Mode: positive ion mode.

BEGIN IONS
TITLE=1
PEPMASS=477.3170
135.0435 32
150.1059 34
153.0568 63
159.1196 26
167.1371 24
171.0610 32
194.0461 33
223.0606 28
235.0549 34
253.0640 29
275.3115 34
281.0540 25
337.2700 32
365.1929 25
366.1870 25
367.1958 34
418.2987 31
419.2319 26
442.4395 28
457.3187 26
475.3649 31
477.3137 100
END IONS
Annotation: Unknown. Retention 9.6 min.

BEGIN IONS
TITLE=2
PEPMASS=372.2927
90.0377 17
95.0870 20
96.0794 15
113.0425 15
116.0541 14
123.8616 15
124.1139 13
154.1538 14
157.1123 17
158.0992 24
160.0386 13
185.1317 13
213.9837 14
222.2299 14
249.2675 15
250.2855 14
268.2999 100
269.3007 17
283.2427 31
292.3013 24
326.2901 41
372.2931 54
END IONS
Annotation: No confident match or formula. Retention 8.7 min.

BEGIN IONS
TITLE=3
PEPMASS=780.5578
86.0907 10
107.0869 9
121.1011 10 C9H13+
138.0515 11
146.9812 31
184.0738 100
290.9372 10
313.2746 9 C19H37O3+
361.2732 10 C23H37O3+
362.9379 9
364.3291 9
373.2236 10
375.1925 10 C18H32O6P+
387.2859 13
389.3028 9 C25H41O3+
412.2966 9 C23H43NO3P+
496.8438 9
524.3452 9
578.5090 9
721.4745 11
725.5468 17 C42H78O7P+ (C2HNO lost)
725.6492 9
END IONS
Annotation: Likely the lipid PC 36:5 (C44H78NO8P, [M+H]+). A better scan would help confirm this. Estimated probability 0.70. Retention 8.3 min.

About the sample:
Organism: Homo sapiens
Mass spectrometer: maXis
Method: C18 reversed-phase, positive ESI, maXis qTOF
Material: sputum
Dataset: Cross Sectional CF Sputum Samples
